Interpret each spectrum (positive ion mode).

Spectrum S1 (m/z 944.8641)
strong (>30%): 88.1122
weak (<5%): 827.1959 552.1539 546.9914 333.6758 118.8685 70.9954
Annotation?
Tentative composition C60H114NO6+.

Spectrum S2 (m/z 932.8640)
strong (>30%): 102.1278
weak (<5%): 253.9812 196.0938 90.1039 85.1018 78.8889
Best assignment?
Tentative composition C59H114NO6+. Class: Glycerolipids.

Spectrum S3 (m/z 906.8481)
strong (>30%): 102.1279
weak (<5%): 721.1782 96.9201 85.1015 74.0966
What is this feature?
Tentative composition C57H112NO6+.
Annotated peaks: 85.1015 C6H13+

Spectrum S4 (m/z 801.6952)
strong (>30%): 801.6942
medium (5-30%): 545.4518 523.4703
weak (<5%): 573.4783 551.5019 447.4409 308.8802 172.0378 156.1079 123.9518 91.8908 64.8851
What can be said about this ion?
Tentative composition C49H94NaO6+.

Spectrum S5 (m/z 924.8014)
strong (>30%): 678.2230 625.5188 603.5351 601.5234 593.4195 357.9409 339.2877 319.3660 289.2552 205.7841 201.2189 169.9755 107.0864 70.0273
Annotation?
Composition C59H106NO6+; not identified further.

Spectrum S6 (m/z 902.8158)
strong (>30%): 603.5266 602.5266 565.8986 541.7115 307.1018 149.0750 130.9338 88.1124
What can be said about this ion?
Tentative composition C57H108NO6+.

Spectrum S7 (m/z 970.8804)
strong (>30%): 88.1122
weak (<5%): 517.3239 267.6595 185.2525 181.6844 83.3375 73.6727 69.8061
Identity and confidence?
Composition C62H116NO6+; not identified further. This scan alone may not settle the call.

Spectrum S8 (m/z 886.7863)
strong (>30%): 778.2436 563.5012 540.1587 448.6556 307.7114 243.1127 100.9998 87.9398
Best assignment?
Composition C56H104NO6+; not identified further. Much of the strong signal is not assigned to this ion.

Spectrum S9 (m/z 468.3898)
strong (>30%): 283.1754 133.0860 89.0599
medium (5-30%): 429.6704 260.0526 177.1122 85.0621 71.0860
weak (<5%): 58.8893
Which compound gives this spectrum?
Ion C24H54NO7+, likely [M+NH4]+ of C24H50O7; structure open. Class: Organooxygen compounds.
Annotated peaks: 283.1754 C12H27O7+; 71.0860 C5H11+
Structure candidates for C24H50O7 [M+NH4]+, most likely first: Hexaethylene glycol monododecyl ether, CCCCCCCCCCCCOCCOCCOCCOCCOCCOCCO, p=15%; CCCCCCCCCCC(C)OCCOCCOCCOCCOCCOCCO (in silico), p=5%; CCCCCCCC(CCCC)OCCOCCOCCOCCOCCOCCO, p=4%; none of these, p=76%

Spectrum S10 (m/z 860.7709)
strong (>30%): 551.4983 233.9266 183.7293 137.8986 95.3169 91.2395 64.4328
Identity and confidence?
Tentative composition C54H102NO6+. Much of the strong signal is not assigned to this ion.

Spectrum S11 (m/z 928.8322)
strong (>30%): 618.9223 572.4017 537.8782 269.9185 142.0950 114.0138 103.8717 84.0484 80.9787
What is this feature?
Tentative composition C57H111NNaO6+. Another ion of the same compound would help confirm this. Much of the strong signal is not assigned to this ion.

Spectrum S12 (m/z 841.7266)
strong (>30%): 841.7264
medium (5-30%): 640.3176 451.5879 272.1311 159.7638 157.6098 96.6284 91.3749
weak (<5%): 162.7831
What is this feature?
Composition C52H98NaO6+; not identified further. Another ion of the same compound would help confirm this.

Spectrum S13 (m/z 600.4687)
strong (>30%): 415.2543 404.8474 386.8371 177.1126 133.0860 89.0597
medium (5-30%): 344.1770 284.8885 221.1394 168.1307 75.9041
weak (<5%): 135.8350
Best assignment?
Likely Polidocanol, CCCCCCCCCCCCOCCOCCOCCOCCOCCOCCOCCOCCOCCO or a close isomer (C30H62O10, [M+NH4]+). Class: Organooxygen compounds.
Annotated peaks: 415.2543 C18H39O10+; 221.1394 C10H21O5+; 177.1126 C8H17O4+; 133.0860 C6H13O3+; 89.0597 C4H9O2+
Structure candidates for C30H62O10 [M+NH4]+, most likely first: Polidocanol, CCCCCCCCCCCCOCCOCCOCCOCCOCCOCCOCCOCCOCCO, p=88%; none of these, p=12%

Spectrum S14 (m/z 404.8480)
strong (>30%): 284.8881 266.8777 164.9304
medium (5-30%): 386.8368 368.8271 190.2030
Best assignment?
Reads as inorganic or metal-containing ion.

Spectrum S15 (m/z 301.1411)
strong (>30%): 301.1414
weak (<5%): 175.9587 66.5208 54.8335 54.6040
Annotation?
Composition C16H22NaO4+; not identified further. Another ion of the same compound would help confirm this.

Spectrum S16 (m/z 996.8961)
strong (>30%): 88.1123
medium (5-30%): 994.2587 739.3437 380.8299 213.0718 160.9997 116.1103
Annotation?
Tentative composition C64H118NO6+. Class: Glycerolipids.

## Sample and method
Organism: Homo sapiens
Mass spectrometer: Thermo Q Exactive Orbitrap
Study design: Lipidomics of LNCaP AI prostate cancer cells, with THEM6 knockout clones studied against control cells. Runs are labelled T0, T1 and T7 across three independent experiments, and in positive and negative polarity.
Extract: butanol-methanol (1:1)
Material: LNCaP AI cells
Strain: LNCaP AI
Method: positive polarity, reversed-phase C18
Run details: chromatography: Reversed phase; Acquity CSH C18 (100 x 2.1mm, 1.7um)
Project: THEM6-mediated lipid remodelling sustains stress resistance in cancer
